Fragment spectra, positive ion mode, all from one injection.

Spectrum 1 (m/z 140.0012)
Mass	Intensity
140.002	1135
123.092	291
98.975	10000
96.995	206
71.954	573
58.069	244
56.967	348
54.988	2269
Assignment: Reads as inorganic or metal-containing ion. RT 0.1 min.

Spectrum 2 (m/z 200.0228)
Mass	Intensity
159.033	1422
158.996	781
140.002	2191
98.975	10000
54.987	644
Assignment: Reads as calcium adduct ion (CaC6H10NO4+). RT 0.1 min.

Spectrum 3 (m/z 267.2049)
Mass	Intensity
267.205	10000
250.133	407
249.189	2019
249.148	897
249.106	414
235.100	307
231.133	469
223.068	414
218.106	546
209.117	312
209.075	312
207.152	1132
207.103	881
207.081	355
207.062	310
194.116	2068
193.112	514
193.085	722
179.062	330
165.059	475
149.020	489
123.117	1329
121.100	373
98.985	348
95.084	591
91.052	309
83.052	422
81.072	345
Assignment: Fragments with one fitting formula: 123.117 C9H15+. RT 0.4 min.

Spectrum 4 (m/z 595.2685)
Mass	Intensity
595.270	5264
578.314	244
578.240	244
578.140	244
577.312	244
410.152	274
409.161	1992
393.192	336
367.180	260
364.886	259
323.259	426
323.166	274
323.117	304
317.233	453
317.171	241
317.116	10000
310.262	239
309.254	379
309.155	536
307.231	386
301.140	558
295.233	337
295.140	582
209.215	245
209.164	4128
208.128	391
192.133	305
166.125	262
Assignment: Candidate ion formulas, none certain: C29H43N2O9S+ (91% of fragment height). RT 0.5 min.

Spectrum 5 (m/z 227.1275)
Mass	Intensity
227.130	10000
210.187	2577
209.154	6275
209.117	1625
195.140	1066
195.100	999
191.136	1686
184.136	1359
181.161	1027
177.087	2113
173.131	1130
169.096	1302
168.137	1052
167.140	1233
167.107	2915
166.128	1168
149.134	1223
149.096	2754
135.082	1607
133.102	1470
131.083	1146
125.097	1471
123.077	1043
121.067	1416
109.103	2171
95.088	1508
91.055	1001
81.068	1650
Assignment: Mass differences fit H2O to 209.117, C2H4O2 to 167.107. Fragments with one fitting formula: 133.102 C10H13+, 125.097 C8H13O+, 91.055 C7H7+. RT 0.5 min.

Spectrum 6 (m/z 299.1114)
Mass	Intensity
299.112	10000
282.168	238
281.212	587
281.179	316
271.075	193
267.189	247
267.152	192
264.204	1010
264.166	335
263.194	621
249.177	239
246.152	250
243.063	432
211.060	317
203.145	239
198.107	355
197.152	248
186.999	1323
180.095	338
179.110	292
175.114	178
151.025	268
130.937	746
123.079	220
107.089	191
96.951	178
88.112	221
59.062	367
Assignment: Best ion formula, uncertain: C12H20NaO7+. Another ion of the same compound would help confirm this. RT 0.5 min.

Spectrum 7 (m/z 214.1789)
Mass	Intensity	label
214.181	6660	precursor
197.124	221
196.169	663	C12H22NO+ loss of H2O
172.134	419	C9H18NO2+ loss of C3H6
155.107	1021	C9H15O2+ loss of C3H9N
154.123	10000	C9H16NO+ loss of C3H8O
128.109	315
126.128	438	C8H16N+ loss of C4H8O2
109.102	231
100.112	690	C6H14N+
95.087	433
84.045	435	C4H6NO+
67.057	230
Assignment: Likely formula C12H23NO2 ([M+H]+, ion C12H24NO2+). RT 0.5 min.

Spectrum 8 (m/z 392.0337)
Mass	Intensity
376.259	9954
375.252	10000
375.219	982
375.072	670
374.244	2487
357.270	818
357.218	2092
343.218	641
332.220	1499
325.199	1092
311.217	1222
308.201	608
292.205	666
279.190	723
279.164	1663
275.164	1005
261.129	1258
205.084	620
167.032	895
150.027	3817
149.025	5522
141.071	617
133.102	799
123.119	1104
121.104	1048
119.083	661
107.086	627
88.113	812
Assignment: Fragments with one fitting formula: 141.071 C11H9+, 133.102 C10H13+, 107.086 C8H11+, 88.113 C5H14N+. RT 0.6 min.

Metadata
Sample origin: Mus musculus
This injection: method: QTOF positive mode; material: macrophages; genotype: RAGE knockout
Data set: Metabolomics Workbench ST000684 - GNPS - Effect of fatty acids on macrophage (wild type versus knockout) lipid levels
